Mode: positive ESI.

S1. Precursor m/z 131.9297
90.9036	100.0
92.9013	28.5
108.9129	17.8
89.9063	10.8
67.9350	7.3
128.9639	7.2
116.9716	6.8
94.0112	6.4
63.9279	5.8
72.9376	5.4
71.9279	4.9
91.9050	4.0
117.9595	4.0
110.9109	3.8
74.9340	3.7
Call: Reads as inorganic or metal-containing ion. Confidence 0.80. Eluted at 13.3 min.

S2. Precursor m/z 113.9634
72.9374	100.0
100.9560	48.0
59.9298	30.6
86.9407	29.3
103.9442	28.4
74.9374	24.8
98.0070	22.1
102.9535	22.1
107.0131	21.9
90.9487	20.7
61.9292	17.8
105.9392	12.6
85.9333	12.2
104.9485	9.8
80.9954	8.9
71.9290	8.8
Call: Reads as inorganic or metal-containing ion. Confidence 0.80. Eluted at 13.3 min.

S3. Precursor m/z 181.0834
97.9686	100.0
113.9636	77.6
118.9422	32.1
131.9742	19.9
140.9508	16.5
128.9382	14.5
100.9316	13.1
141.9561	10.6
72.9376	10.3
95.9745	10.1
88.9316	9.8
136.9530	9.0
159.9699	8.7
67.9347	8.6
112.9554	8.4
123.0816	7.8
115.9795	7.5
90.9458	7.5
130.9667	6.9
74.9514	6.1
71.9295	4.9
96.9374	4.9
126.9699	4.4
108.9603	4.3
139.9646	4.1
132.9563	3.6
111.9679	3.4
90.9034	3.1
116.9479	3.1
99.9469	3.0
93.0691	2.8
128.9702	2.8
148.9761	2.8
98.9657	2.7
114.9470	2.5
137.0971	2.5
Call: Reads as inorganic or metal-containing ion. Confidence 0.80. Eluted at 13.5 min.

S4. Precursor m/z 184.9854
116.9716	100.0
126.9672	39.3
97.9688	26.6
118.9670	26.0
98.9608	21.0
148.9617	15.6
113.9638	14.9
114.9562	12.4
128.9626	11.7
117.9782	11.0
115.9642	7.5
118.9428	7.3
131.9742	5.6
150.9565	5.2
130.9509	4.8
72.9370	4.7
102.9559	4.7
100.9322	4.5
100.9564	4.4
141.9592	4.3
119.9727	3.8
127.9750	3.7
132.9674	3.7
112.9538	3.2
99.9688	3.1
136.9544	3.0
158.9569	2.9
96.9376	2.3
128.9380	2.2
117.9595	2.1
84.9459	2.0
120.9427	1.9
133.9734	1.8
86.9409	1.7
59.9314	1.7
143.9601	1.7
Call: Reads as inorganic or metal-containing ion. Confidence 0.80. Eluted at 13.3 min.

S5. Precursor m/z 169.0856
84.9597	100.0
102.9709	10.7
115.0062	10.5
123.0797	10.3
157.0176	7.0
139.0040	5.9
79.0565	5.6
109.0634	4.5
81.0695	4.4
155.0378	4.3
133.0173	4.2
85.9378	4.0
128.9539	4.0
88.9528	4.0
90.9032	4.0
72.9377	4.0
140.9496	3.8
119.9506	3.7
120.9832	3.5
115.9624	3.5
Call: Ion formula probably C9H13O3+. The call may need more than this one scan. Some main peaks are unassigned, so the spectrum may be mixed. Eluted at 13.3 min.

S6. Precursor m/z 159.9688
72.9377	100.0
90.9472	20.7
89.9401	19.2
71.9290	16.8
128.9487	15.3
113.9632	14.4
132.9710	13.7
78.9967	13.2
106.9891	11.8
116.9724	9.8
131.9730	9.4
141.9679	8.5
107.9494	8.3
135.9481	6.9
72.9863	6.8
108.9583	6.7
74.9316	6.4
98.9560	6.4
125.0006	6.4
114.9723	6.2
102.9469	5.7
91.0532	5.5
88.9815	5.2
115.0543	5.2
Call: Reads as inorganic or metal-containing ion. This scan alone may not settle the call. Confidence 0.78. Eluted at 13.6 min.

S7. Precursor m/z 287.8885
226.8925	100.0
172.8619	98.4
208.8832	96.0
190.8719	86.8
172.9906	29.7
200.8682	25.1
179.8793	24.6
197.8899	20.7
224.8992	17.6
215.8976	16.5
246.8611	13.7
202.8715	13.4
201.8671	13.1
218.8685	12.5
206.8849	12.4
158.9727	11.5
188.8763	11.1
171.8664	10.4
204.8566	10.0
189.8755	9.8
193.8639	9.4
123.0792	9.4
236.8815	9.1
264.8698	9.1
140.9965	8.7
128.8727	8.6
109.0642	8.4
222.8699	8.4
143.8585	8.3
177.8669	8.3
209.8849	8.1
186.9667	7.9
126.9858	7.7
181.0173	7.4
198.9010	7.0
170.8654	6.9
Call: Reads as inorganic or metal-containing ion. Confidence 0.80. Eluted at 13.5 min.

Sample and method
Source: Homo sapiens
Acquired on: maXis
Study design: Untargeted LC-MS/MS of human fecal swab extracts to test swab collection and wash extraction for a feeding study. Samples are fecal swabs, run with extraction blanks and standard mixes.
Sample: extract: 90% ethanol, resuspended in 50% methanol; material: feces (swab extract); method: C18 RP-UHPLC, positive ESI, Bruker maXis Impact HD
Project: feeding study
